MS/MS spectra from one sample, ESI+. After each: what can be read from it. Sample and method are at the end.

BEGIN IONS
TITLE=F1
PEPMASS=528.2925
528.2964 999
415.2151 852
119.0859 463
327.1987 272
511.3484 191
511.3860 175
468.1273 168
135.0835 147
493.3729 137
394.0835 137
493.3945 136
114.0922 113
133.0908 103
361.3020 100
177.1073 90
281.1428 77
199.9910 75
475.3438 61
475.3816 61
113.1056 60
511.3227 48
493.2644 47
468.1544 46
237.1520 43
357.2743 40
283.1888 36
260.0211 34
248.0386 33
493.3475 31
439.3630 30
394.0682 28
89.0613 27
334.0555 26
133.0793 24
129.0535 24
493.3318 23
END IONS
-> Low-mass fragments fit 119.0859 C9H11+, 114.0922 C6H12NO+. It comes off at 37 s.

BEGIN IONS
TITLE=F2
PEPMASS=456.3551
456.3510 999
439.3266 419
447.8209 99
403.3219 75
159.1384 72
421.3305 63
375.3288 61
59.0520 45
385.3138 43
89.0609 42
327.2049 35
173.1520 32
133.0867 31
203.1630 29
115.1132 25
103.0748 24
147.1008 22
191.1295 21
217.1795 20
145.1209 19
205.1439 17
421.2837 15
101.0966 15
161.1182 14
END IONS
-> Low-mass fragments fit 159.1384 C9H19O2+, 133.0867 C6H13O3+. It comes off at 41 s.

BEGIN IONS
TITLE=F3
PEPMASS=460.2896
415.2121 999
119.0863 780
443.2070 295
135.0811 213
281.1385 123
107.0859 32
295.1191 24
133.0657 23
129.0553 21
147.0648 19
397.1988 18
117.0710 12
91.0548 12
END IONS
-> Low-mass fragments fit 135.0811 C9H11O+, 119.0863 C9H11+. It comes off at 43 s.

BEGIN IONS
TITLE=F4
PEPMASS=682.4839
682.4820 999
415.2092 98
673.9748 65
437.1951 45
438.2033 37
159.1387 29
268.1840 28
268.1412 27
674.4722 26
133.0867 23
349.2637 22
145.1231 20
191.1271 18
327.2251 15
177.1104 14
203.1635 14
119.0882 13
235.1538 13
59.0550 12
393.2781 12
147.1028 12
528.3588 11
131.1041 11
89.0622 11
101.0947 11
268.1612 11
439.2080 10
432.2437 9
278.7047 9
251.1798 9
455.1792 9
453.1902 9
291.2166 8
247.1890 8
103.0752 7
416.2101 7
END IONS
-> Low-mass fragments fit 159.1387 C9H19O2+, 145.1231 C8H17O2+, 133.0867 C6H13O3+. Often a marker: 133.0867 (polyethylene glycol unit); isomers are possible. It comes off at 44 s.

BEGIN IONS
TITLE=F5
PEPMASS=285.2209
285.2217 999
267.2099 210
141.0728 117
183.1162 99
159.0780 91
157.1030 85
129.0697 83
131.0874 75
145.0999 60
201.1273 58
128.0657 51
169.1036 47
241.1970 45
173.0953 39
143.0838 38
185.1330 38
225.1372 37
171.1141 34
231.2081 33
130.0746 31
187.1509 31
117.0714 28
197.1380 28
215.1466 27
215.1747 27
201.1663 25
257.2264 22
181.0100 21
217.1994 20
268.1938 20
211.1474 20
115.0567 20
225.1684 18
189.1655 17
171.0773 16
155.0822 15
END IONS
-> Ion formula C20H29O+; adduct and structure open. It comes off at 45 s.

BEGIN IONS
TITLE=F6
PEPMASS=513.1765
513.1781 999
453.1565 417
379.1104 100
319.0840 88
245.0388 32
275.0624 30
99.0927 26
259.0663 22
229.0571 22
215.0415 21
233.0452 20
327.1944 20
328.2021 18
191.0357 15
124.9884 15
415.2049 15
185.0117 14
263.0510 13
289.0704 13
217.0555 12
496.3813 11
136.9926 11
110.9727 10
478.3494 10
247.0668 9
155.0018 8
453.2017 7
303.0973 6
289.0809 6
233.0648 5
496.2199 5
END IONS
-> Mass differences fit C2H4O2 to 453.1565. Low-mass fragments fit 99.0927 C5H11N2+. It comes off at 45 s.

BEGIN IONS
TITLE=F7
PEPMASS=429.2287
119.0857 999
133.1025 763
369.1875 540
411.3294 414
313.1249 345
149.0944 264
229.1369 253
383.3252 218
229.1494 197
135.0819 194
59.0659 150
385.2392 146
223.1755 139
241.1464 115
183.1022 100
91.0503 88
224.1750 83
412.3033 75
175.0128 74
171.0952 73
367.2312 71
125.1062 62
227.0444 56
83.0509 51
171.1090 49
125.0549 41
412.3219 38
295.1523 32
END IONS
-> Mass differences fit CO2 to 385.2392. Low-mass fragments fit 119.0857 C9H11+. It comes off at 51 s.

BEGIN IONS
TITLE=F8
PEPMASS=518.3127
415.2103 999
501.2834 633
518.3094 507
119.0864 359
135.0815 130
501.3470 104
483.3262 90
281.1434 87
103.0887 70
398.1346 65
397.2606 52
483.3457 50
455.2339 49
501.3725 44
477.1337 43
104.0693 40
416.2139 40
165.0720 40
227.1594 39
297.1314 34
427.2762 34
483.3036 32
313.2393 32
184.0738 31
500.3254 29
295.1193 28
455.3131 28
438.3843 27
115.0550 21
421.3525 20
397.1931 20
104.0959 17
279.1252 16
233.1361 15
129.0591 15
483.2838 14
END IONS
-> Low-mass fragments fit 135.0815 C9H11O+, 119.0864 C9H11+. It comes off at 53 s.

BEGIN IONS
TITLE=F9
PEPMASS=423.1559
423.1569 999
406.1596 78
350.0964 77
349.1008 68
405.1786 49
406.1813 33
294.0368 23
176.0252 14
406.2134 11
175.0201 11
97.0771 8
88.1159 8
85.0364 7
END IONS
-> Ion formula C23H28KO5+; adduct and structure open. Another ion of the same compound would help confirm this. It comes off at 58 s.

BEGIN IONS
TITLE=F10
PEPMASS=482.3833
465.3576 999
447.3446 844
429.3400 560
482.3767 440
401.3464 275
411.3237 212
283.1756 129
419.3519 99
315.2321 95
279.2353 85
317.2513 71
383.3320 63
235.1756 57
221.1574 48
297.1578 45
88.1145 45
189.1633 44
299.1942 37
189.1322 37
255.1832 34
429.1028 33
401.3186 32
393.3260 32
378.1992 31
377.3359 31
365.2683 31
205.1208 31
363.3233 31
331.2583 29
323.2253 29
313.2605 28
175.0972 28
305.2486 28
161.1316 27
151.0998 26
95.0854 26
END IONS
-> Mass differences fit NH3 to 465.3576, H2O + NH3 to 447.3446. It comes off at 64 s.

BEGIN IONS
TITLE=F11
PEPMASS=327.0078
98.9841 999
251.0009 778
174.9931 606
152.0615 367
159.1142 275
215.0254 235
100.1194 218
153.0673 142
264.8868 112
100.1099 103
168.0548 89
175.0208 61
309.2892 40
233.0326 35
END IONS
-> Ion C9H19Cl3O4P+, likely [M+H]+ of C9H18Cl3O4P; structure open. It comes off at 71 s.

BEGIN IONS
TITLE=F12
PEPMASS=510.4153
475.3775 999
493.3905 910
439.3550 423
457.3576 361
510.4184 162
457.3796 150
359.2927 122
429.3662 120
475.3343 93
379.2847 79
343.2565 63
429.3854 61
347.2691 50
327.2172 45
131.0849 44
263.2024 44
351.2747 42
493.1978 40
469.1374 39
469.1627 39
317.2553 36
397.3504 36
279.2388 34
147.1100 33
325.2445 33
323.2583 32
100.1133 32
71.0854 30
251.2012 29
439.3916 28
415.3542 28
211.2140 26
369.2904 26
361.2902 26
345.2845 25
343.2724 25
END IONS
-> Ion formula probably C30H56NO5+. It comes off at 73 s.
Annotated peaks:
- 131.0849 C10H11+
- 263.2024 C17H27O2+
- 327.2172 C18H31O5+
- 379.2847 C23H39O4+
- 439.3550 C30H47O2+ loss of H9NO3
- 475.3775 C30H51O4+ loss of H2O + NH3
- 493.3905 C30H53O5+ loss of NH3
- 510.4184 precursor

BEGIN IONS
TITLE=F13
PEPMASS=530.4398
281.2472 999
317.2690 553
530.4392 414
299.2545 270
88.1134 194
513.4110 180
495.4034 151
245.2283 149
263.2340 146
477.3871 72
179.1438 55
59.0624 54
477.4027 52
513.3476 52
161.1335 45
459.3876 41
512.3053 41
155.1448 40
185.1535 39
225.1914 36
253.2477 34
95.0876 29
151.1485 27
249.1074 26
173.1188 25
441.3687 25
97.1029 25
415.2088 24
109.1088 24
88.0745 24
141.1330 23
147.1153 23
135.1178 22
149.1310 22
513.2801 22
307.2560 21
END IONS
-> Mass differences fit H2O + NH3 to 495.4034. Ranked ion formulas (unconfirmed): C30H60NO6+ 0.72. Assuming C30H60NO6+: peaks explained: 495.4034 C30H55O5+, 317.2690 C18H37O4+, 281.2472 C18H33O2+, 179.1438 C12H19O+, 161.1335 C12H17+. It comes off at 73 s.

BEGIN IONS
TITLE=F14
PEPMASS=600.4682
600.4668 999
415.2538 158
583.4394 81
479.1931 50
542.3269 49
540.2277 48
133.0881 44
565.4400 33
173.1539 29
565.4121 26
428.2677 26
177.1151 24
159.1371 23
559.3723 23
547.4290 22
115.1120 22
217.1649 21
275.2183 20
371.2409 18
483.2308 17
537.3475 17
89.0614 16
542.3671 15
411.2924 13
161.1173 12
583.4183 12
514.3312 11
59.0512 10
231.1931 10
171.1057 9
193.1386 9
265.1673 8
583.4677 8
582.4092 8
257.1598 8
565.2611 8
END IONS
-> Ion formula probably C30H66NO10+. It comes off at 74 s.
Annotated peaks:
- 115.1120 C7H15O+
- 159.1371 C9H19O2+
- 161.1173 C8H17O3+
- 173.1539 C10H21O2+
- 177.1151 C11H15NO+•
- 415.2538 C18H39O10+
- 583.4394 C30H63O10+ loss of NH3
- 600.4668 precursor

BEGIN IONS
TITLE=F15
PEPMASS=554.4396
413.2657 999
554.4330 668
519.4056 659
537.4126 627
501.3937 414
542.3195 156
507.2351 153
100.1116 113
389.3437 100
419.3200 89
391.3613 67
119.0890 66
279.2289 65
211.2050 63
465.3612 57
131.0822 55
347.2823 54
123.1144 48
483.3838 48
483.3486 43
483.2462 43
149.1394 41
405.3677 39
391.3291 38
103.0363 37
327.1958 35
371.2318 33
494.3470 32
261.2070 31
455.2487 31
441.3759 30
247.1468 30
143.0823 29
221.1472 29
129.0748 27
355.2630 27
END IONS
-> Mass differences fit NH3 to 537.4126, H2O + NH3 to 519.4056. Low-mass fragments fit 100.1116 C6H14N+. It comes off at 77 s.

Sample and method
Species: Homo sapiens
Study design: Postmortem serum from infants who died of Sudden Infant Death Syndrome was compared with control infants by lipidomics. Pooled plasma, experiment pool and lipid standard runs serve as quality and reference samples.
Clinical group: control (non-SIDS death)
Method: positive mode
Material: postmortem serum
Study: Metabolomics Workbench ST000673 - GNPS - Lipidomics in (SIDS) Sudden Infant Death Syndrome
